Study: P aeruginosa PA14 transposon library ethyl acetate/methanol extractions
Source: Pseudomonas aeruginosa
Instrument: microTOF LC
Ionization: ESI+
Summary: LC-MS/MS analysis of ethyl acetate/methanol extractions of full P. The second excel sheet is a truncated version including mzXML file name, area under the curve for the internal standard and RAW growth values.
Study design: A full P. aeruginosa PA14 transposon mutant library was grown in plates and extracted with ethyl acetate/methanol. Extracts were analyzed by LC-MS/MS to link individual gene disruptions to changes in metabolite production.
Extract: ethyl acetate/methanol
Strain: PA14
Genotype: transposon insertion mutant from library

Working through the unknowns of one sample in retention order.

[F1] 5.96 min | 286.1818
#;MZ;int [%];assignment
1;158.0614;10;C10H8NO+ (C8H16O lost)
2;159.0683;11;
3;175.0630;52;
4;177.0676;11;
5;186.0518;70;
6;188.0703;15;C11H10NO2+ (C7H14 lost)
7;189.0766;12;
8;202.0835;12;
9;226.1277;12;
10;286.1812;100;precursor
Best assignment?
Ion formula probably C18H24NO2+. Confidence 0.81.
Ranked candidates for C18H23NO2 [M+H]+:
  14% 1-hydroxy-2-(non-1-en-1-yl)quinolin-4-one, CCCCCCCC=Cc1cc(=O)c2ccccc2n1O
  6% CCCCCC=CCc1c(C)c(O)c2ccccc2[n+]1[O-]
  80% none of these

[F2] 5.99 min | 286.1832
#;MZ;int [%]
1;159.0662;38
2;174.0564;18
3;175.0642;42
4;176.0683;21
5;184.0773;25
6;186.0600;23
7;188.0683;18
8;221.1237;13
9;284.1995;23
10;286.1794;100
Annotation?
Ion formula probably C18H24NO2+. A better scan would help confirm this.

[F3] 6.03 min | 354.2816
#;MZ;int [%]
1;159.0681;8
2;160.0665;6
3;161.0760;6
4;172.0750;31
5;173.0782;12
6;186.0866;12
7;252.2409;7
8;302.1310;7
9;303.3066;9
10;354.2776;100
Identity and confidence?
Ion formula probably C24H36NO+. A better scan would help confirm this.

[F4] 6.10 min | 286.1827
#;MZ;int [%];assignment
1;146.0575;20;
2;159.0675;39;
3;175.0614;100;
4;176.0627;21;
5;184.0753;27;C12H10NO+ (C6H14O lost)
6;186.0548;78;C11H8NO2+ (C7H16 lost)
7;188.0704;34;C11H10NO2+ (C7H14 lost)
8;198.0826;21;
9;223.1566;20;
10;245.1648;18;
Annotation?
Ion formula probably C18H24NO2+. Confidence 0.63.

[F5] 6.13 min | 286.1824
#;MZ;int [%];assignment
1;146.0575;13;
2;151.0526;14;C12H7+ (C6H17NO2 lost)
3;159.0647;26;
4;160.0748;25;C10H10NO+ (C8H14O lost)
5;172.0737;25;C11H10NO+ (C7H14O lost)
6;175.0638;100;
7;186.0554;77;C11H8NO2+ (C7H16 lost)
8;188.0611;17;
9;199.0864;13;
10;286.1800;93;precursor
Which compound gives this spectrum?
C18H24NO2+; most likely C18H23NO2 as [M+H]+. No structure assigned. Confidence 0.79.

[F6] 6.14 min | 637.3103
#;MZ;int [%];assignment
1;163.0074;12;
2;337.0251;30;
3;339.0258;13;
4;393.0873;68;
5;525.1827;43;
6;526.1829;11;
7;581.2432;100;C19H38N6NaO13+ (C4H8 lost)
8;582.2511;39;
9;583.2208;18;
10;637.3044;14;precursor
Which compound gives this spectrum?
Likely Neomycin, NCC1OC(OC2C(CO)OC(OC3C(O)C(N)CC(N)C3OC3OC(CN)C(O)C(O)C3N)C2O)C(N)C(O)C1O or a close isomer (C23H46N6O13, [M+Na]+). A better scan would help confirm this. Confidence 0.71.
Ranked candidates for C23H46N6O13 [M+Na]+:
  42% Neomycin, NCC1OC(OC2C(CO)OC(OC3C(O)C(N)CC(N)C3OC3OC(CN)C(O)C(O)C3N)C2O)C(N)C(O)C1O
  58% none of these

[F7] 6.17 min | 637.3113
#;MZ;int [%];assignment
1;147.1189;10;
2;337.0191;49;
3;393.0854;27;C15H23O8P2+
4;394.0896;8;
5;469.1098;8;
6;525.1820;29;C25H35O8P2+ (C8H16 lost)
7;581.2451;100;C29H43O8P2+ (C4H8 lost)
8;582.2404;37;
9;583.2441;9;
10;637.3101;15;precursor
Identity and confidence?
Ion formula probably C33H51O8P2+. Confidence 0.58.
Ranked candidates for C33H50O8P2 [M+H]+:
  47% CC(C)(C)c1ccc(OP2(=O)OCC3(CO2)COP(=O)(Oc2ccc(C(C)(C)C)cc2C(C)(C)C)OC3)c(C(C)(C)C)c1
  53% none of these

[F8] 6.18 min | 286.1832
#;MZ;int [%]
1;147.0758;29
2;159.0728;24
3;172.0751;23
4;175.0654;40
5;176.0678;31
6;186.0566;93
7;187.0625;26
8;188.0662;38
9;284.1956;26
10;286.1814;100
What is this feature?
Ion formula probably C18H24NO2+. A better scan would help confirm this. Much of the strong signal is not assigned to this ion.

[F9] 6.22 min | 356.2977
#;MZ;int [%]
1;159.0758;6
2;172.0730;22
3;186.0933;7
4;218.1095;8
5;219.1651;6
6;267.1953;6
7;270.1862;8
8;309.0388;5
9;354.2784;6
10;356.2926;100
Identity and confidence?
Ion formula probably C24H38NO+. A better scan would help confirm this.

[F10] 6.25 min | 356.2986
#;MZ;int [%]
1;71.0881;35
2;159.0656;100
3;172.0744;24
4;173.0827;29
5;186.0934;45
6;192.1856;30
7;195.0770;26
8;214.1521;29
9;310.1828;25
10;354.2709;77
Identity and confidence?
Ion formula probably C24H38NO+. A better scan would help confirm this.

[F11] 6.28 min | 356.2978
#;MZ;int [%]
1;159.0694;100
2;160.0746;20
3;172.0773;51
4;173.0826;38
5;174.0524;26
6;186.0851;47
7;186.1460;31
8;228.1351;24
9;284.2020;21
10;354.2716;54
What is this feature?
Ion formula probably C24H38NO+. A better scan would help confirm this.

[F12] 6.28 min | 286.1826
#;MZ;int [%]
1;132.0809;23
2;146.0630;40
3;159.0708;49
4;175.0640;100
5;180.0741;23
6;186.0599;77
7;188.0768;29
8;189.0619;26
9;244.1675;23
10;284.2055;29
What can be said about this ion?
Ion formula probably C18H24NO2+. A better scan would help confirm this. Much of the strong signal is not assigned to this ion.

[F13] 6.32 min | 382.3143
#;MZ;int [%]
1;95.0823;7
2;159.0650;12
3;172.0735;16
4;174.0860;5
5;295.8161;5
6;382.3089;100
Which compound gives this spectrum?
Composition C26H40NO+; not identified further. A better scan would help confirm this.

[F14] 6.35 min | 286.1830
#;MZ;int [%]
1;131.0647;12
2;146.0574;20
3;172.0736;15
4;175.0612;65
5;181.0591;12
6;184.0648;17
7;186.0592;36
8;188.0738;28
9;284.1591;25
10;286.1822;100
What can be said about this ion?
Ion formula probably C18H24NO2+. A better scan would help confirm this. Much of the strong signal is not assigned to this ion.

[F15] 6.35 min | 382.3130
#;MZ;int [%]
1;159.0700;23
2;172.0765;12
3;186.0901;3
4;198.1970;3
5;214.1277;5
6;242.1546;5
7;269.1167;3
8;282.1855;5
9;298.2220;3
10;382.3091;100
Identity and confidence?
C26H40NO+; most likely C26H39NO as [M+H]+. No structure assigned.

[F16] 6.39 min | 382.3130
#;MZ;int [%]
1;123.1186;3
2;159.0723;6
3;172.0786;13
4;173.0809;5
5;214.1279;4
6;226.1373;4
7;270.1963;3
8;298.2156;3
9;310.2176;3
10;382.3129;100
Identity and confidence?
Composition C26H40NO+; not identified further. A better scan would help confirm this.

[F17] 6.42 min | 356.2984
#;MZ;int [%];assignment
1;159.0679;8;
2;160.0713;2;
3;172.0775;12;C11H10NO+ (C13H28 lost)
4;173.0848;4;
5;174.0864;1;
6;214.1230;1;C14H16NO+ (C10H22 lost)
7;270.1936;3;
8;311.1841;1;
9;354.2776;1;
10;356.2953;100;precursor
Annotation?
Ion formula probably C24H38NO+. A better scan would help confirm this. Confidence 0.73.
Ranked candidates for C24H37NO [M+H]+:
  17% 3-pentadecyl-2H-isoquinolin-1-one, CCCCCCCCCCCCCCCc1cc2ccccc2c(=O)[nH]1
  3% 3-pentadecyl-1H-quinolin-2-one, CCCCCCCCCCCCCCCc1cc2ccccc2[nH]c1=O
  80% none of these

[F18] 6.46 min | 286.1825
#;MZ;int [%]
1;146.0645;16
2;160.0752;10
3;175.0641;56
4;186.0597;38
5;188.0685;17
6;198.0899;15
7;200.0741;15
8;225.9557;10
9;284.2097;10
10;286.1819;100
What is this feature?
Ion formula probably C18H24NO2+. A better scan would help confirm this.

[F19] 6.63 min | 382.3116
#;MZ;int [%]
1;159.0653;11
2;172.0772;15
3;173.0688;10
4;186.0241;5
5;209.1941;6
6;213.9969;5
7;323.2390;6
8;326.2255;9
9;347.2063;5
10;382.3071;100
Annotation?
Composition C26H40NO+; not identified further. A better scan would help confirm this.

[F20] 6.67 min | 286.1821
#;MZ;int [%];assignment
1;147.0682;36;
2;158.0598;21;C10H8NO+ (C8H16O lost)
3;162.0565;39;C9H8NO2+ (C9H16 lost)
4;174.0544;22;C10H8NO2+ (C8H16 lost)
5;175.0632;69;
6;176.0725;22;C10H10NO2+ (C8H14 lost)
7;184.0787;19;
8;186.0553;55;C11H8NO2+ (C7H16 lost)
9;188.0746;43;
10;286.1791;100;precursor
What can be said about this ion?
C18H24NO2+; most likely C18H23NO2 as [M+H]+. No structure assigned. Confidence 0.72.
Ranked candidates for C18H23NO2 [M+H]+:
  14% 1-hydroxy-2-(non-1-en-1-yl)quinolin-4-one, CCCCCCCC=Cc1cc(=O)c2ccccc2n1O
  11% 1-hydroxy-2-[(E)-non-2-enyl]quinolin-4-one, CCCCCCC=CCc1cc(=O)c2ccccc2n1O
  4% 3-(3-cyclohexylpropyl)-4-hydroxy-1H-quinolin-2-one, O=c1[nH]c2ccccc2c(O)c1CCCC1CCCCC1
  71% none of these

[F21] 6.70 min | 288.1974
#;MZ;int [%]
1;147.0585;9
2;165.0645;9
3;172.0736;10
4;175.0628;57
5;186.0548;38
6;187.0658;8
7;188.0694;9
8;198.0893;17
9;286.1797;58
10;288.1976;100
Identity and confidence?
Likely calcium adduct ion: CaC17H30N+. Confidence 0.56.

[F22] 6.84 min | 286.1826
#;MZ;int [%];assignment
1;147.0683;59;
2;159.0661;24;
3;175.0640;84;
4;176.0666;31;
5;186.0540;100;C11H8NO2+ (C7H16 lost)
6;187.0604;33;
7;188.0731;41;
8;198.0894;24;C13H12NO+ (C5H12O lost)
9;223.1470;22;C17H19+ (CH5NO2 lost)
10;241.2780;25;
What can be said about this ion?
Ion formula probably C18H24NO2+. Confidence 0.63.
Ranked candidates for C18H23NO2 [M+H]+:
  15% 1-hydroxy-2-(non-1-en-1-yl)quinolin-4-one, CCCCCCCC=Cc1cc(=O)c2ccccc2n1O
  9% 1-hydroxy-2-[(E)-non-2-enyl]quinolin-4-one, CCCCCCC=CCc1cc(=O)c2ccccc2n1O
  76% none of these

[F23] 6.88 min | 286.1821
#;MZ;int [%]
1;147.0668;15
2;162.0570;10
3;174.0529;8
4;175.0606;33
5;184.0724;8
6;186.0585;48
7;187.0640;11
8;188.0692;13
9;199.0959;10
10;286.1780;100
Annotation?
Ion formula probably C18H24NO2+.

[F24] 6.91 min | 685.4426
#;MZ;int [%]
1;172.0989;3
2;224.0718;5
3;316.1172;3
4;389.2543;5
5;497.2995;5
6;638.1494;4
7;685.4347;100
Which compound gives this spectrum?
Ion formula probably C42H63NaO4P+. Another ion of the same compound would help confirm this. Confidence 0.52.

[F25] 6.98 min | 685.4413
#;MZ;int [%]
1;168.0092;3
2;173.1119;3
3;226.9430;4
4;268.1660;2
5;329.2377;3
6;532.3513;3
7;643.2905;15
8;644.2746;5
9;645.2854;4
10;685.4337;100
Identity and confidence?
Ion formula probably C42H63NaO4P+. Another ion of the same compound would help confirm this.

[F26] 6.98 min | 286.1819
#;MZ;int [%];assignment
1;159.0683;35;
2;174.0544;22;C10H8NO2+ (C8H16 lost)
3;175.0648;55;
4;176.0697;17;
5;184.0735;13;C12H10NO+ (C6H14O lost)
6;186.0544;89;C11H8NO2+ (C7H16 lost)
7;200.0679;22;
8;202.0863;11;C12H12NO2+ (C6H12 lost)
9;217.0947;11;
10;286.1795;100;precursor
Identity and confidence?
Ion formula probably C18H24NO2+. Confidence 0.60.
Ranked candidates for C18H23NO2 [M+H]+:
  15% 1-hydroxy-2-(non-1-en-1-yl)quinolin-4-one, CCCCCCCC=Cc1cc(=O)c2ccccc2n1O
  5% 1-hydroxy-2-[(E)-non-2-enyl]quinolin-4-one, CCCCCCC=CCc1cc(=O)c2ccccc2n1O
  80% none of these

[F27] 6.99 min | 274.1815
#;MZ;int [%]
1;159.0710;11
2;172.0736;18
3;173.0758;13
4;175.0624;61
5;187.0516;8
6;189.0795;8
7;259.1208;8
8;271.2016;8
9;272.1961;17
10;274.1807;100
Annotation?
Ion formula probably C17H24NO2+.

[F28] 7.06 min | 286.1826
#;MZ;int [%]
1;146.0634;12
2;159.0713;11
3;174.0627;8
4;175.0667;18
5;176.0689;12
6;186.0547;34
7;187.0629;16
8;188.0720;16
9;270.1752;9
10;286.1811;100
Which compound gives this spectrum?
Ion formula probably C18H24NO2+. A better scan would help confirm this.

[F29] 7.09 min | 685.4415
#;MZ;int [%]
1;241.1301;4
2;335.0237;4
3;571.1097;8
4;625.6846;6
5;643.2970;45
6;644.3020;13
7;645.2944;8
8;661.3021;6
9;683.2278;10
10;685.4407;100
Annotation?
Ion formula probably C42H63NaO4P+. Another ion of the same compound would help confirm this.

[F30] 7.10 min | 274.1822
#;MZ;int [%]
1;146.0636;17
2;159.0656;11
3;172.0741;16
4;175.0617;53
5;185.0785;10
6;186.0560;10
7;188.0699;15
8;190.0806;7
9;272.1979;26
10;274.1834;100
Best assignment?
C17H24NO2+; most likely C17H23NO2 as [M+H]+. No structure assigned.

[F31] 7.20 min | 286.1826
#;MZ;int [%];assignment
1;146.0617;8;C9H8NO+ (C9H16O lost)
2;159.0696;16;
3;162.0512;9;
4;172.0686;7;
5;175.0612;55;
6;186.0552;82;C11H8NO2+ (C7H16 lost)
7;188.0715;22;C11H10NO2+ (C7H14 lost)
8;189.0789;9;
9;200.0719;9;C12H10NO2+ (C6H14 lost)
10;286.1811;100;precursor
What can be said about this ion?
C18H24NO2+; most likely C18H23NO2 as [M+H]+. No structure assigned. Likely class: Quinolines and derivatives. Confidence 0.83.

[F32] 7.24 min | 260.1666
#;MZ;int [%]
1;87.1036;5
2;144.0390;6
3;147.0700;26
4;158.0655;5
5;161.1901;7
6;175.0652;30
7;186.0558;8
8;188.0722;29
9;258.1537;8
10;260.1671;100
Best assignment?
C16H22NO2+; most likely C16H21NO2 as [M+H]+. No structure assigned.

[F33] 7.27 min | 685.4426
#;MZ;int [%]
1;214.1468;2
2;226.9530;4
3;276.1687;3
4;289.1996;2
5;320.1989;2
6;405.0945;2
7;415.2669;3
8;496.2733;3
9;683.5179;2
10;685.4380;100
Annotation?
Ion formula probably C42H63NaO4P+. Another ion of the same compound would help confirm this.

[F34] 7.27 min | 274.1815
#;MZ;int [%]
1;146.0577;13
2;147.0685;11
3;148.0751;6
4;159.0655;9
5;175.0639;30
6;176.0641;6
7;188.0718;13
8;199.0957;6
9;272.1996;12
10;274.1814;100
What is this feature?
C17H24NO2+; most likely C17H23NO2 as [M+H]+. No structure assigned.
